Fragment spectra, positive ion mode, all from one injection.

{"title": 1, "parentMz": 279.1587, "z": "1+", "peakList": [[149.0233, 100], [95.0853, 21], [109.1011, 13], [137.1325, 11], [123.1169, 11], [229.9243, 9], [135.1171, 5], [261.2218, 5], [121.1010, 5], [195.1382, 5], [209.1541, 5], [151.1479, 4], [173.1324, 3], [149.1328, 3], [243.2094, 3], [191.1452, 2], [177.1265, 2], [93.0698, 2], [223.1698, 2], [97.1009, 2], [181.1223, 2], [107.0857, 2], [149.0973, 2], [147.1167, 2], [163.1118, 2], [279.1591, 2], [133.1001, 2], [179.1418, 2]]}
Ion C16H23O4+, likely [M+H]+ of C16H22O4; structure open. Class: Benzene and substituted derivatives. Estimated probability 0.98. Elutes at 8.2 min.
Possible structures for C16H22O4 [M+H]+ (probability): Dibutyl phthalate, CCCCOC(=O)c1ccccc1C(=O)OCCCC 30%; Diisobutyl phthalate, CC(C)COC(=O)c1ccccc1C(=O)OCC(C)C 10%; MEHP, CCCCC(CC)COC(=O)c1ccccc1C(=O)O 4%; other 56%

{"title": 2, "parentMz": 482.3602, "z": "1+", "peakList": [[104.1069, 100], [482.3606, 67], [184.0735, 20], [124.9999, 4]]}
Likely the lipid LPC O-16:0 (C24H52NO6P, [M+H]+). Estimated probability 0.84. Elutes at 8.2 min.

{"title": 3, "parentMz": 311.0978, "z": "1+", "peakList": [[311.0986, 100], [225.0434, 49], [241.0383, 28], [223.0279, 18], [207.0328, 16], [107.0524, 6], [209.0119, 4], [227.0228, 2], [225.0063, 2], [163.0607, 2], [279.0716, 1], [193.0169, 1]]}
Likely siloxane background ion. Estimated probability 0.95. Elutes at 8.3 min.

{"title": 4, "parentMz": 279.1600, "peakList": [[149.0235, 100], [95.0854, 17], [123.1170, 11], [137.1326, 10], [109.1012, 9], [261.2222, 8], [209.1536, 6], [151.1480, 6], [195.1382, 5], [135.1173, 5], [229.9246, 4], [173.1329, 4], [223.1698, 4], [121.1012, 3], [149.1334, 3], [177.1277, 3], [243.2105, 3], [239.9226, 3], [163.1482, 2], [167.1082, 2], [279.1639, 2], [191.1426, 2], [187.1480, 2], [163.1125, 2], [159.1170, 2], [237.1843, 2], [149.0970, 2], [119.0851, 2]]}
Ion C16H23O4+, likely [M+H]+ of C16H22O4; structure open. Estimated probability 0.92. Elutes at 8.3 min.
Possible structures for C16H22O4 [M+H]+ (probability): Dibutyl phthalate, CCCCOC(=O)c1ccccc1C(=O)OCCCC 30%; Diisobutyl phthalate, CC(C)COC(=O)c1ccccc1C(=O)OCC(C)C 7%; MEHP, CCCCC(CC)COC(=O)c1ccccc1C(=O)O 5%; other 58%

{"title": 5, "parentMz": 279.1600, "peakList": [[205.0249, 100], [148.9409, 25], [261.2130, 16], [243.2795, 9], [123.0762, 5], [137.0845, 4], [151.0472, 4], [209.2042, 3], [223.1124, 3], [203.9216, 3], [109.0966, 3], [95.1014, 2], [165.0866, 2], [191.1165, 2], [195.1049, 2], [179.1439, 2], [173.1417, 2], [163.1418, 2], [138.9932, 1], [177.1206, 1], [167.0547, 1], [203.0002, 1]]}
Composition C16H23O4+; not identified further. A better scan would help confirm this. Much of the strong signal is not assigned to this ion. Elutes at 8.3 min.

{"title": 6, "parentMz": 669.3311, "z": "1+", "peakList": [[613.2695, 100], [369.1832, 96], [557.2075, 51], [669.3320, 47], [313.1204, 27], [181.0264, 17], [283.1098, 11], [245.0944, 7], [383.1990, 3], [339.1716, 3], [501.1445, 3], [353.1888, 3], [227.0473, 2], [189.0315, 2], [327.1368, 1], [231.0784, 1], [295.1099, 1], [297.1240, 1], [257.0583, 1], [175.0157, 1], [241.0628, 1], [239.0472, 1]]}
Mass differences fit C4H8 to 613.2695. Formula candidates: C34H55O9P2+, score 0.17. Elutes at 8.3 min.

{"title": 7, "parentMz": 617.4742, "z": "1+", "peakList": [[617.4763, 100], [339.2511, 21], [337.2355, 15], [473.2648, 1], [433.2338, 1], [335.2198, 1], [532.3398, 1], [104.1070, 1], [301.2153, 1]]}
Best ion formula, uncertain: C36H66NaO6+. Estimated probability 0.68. Elutes at 8.3 min.

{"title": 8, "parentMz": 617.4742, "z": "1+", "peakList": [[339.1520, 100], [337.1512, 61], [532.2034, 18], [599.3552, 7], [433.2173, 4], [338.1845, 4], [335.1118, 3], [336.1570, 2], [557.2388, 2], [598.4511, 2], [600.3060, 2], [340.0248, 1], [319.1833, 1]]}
Best ion formula, uncertain: C36H66NaO6+. A better scan would help confirm this. Much of the strong signal is not assigned to this ion. Elutes at 8.3 min.

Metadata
Organism or sample type: Homo sapiens
Instrument: LTQ Velos ETD
Method: LC-MS/MS lipidomics positive mode
Clinical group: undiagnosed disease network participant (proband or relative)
Material: blood plasma
Data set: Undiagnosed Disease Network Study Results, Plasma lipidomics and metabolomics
